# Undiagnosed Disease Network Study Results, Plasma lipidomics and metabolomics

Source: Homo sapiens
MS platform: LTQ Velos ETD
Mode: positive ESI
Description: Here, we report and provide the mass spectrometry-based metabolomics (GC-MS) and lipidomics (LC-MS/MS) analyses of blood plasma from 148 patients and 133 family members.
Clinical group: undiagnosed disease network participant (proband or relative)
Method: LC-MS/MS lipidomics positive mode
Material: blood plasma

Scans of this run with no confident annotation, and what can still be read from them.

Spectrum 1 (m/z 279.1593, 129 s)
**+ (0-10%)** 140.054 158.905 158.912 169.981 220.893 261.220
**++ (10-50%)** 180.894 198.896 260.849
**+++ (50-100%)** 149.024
Likely formula C16H22O4 ([M+H]+, ion C16H23O4+). (p = 0.70).
Chance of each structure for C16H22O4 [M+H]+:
Octyl hydrogen phthalate, CCCCCCCCOC(=O)c1ccccc1C(=O)O: 15%
Diisobutyl phthalate, CC(C)COC(=O)c1ccccc1C(=O)OCC(C)C: 3%
Dibutyl phthalate, CCCCOC(=O)c1ccccc1C(=O)OCCCC: 3%
something else: 79%
Peak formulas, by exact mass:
149.024 C8H5O3+ loss of C8H18O

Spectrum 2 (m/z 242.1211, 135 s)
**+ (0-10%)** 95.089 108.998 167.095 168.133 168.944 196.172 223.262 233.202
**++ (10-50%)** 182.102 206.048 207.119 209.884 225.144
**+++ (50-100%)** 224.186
Best ion formula, uncertain: C12H20NO2S+. This scan alone may not settle the call. Some main peaks are unassigned, so the spectrum may be mixed.

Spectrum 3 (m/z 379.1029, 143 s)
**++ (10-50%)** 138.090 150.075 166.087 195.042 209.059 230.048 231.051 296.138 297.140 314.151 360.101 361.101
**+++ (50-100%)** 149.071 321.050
Low-mass fragments fit 166.087 C9H12NO2+. Ranked ion formulas (unconfirmed): C19H15N4O5+, score 0.13. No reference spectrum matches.

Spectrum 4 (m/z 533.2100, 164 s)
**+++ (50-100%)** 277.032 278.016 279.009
Ranked ion formulas (unconfirmed): C24H34N2NaO10+, score 0.23. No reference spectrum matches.

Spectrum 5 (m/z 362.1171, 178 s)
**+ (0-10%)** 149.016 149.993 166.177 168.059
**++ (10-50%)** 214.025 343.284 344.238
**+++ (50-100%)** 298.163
Composition C17H20N3O4S+; not identified further. This scan alone may not settle the call. Some main peaks are unassigned, so the spectrum may be mixed.

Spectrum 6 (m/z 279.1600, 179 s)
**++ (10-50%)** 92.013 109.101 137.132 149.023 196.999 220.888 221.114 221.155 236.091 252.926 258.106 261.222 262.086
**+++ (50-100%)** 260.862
Best ion formula, uncertain: C16H23O4+. This scan alone may not settle the call.

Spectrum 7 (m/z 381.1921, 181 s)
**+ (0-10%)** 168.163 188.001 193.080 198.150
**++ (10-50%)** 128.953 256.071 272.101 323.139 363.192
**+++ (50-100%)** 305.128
Ranked ion formulas (unconfirmed): C21H25N4O3+, score 0.43. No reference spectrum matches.

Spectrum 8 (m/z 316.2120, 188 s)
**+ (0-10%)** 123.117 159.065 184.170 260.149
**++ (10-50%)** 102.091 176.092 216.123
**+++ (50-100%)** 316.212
[M+H]+ of C16H29NO5; best candidate, uncertain: COC(=O)CCC(=O)OCCN1C(C)(C)CC(O)CC1(C)C. (p = 0.64).
Chance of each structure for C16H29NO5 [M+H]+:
COC(=O)CCC(=O)OCCN1C(C)(C)CC(O)CC1(C)C: 64%
C=C(CC(=O)OC)OOCCN1C(C)(C)CC(O)CC1(C)C: 6%
COC(=O)CCC(=O)OCCN1C(C)(C)CCC(O)C1(C)C: 3%
something else: 27%
Peak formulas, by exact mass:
102.091 C5H12NO+
123.117 C9H15+ loss of C7H15NO5
159.065 C7H11O4+ loss of C9H19NO
176.092 C7H14NO4+ loss of C9H16O
216.123 C10H18NO4+ loss of C6H12O
260.149 C12H22NO5+ loss of C4H8
316.212 precursor

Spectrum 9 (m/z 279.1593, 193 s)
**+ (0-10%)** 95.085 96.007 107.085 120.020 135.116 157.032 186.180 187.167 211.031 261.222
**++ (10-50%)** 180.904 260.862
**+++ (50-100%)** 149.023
Likely formula C16H22O4 ([M+H]+, ion C16H23O4+). Class: Benzene and substituted derivatives. (p = 0.85).
Chance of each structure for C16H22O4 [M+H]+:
Dibutyl phthalate, CCCCOC(=O)c1ccccc1C(=O)OCCCC: 30%
MEHP, CCCCC(CC)COC(=O)c1ccccc1C(=O)O: 11%
Diisobutyl phthalate, CC(C)COC(=O)c1ccccc1C(=O)OCC(C)C: 10%
Octyl hydrogen phthalate, CCCCCCCCOC(=O)c1ccccc1C(=O)O: 6%
something else: 43%
Peak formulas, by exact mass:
95.085 C7H11+ loss of C9H12O4
107.085 C8H11+ loss of C8H12O4
135.116 C10H15+ loss of C6H8O4
149.023 C8H5O3+ loss of C8H18O

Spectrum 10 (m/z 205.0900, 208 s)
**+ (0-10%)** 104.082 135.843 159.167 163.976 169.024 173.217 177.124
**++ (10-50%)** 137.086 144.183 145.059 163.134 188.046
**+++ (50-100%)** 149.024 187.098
Low-mass fragments fit 104.082 C3H10N3O+. No formula scored well. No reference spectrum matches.

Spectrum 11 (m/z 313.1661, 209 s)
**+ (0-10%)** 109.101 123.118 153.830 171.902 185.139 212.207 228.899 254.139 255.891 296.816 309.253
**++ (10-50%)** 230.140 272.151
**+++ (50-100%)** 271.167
Low-mass fragments fit 123.118 C9H15+, 109.101 C8H13+. No formula scored well. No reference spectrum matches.

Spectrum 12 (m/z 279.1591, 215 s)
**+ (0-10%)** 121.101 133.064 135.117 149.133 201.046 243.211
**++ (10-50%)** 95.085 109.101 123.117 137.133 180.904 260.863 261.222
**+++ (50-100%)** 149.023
Likely formula C16H22O4 ([M+H]+, ion C16H23O4+). Class: Benzene and substituted derivatives. This scan alone may not settle the call. (p = 0.83).
Chance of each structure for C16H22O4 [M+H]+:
Dibutyl phthalate, CCCCOC(=O)c1ccccc1C(=O)OCCCC: 10%
Diisobutyl phthalate, CC(C)COC(=O)c1ccccc1C(=O)OCC(C)C: 3%
something else: 87%
Peak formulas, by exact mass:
95.085 C7H11+ loss of C9H12O4
109.101 C8H13+ loss of C8H10O4
121.101 C9H13+ loss of C7H10O4
123.117 C9H15+ loss of C7H8O4
133.064 C9H9O+ loss of C7H14O3
135.117 C10H15+ loss of C6H8O4
137.133 C10H17+ loss of C6H6O4
149.023 C8H5O3+ loss of C8H18O
149.133 C11H17+ loss of C5H6O4

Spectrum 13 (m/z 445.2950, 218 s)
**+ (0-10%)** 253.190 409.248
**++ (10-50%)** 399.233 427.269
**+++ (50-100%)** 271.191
Likely formula C27H40O5 ([M+H]+, ion C27H41O5+). This scan alone may not settle the call. (p = 0.91).
Peak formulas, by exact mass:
271.191 C15H27O4+ loss of C12H14O

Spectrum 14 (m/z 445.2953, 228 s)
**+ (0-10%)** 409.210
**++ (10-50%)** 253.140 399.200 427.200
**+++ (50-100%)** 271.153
Composition C27H41O5+; not identified further. This scan alone may not settle the call.

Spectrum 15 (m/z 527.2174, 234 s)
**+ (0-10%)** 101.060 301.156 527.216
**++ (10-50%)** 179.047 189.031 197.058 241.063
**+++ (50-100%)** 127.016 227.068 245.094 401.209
Likely formula C22H40O10P2 ([M+H]+, ion C22H41O10P2+). (p = 0.81).
Chance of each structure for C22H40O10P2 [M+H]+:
COP(=O)(OC)OCC(CO)(CO)COP(=O)(OC)Oc1ccc(C(C)(C)C)cc1C(C)(C)C (in silico): 14%
something else: 86%
Peak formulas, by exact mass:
127.016 C2H8O4P+
179.047 C6H12O4P+
189.031 C7H10O4P+
197.058 C6H14O5P+
227.068 C7H16O6P+
241.063 C11H14O4P+
245.094 C11H18O4P+
401.209 C20H34O6P+ loss of C2H7O4P
527.216 precursor
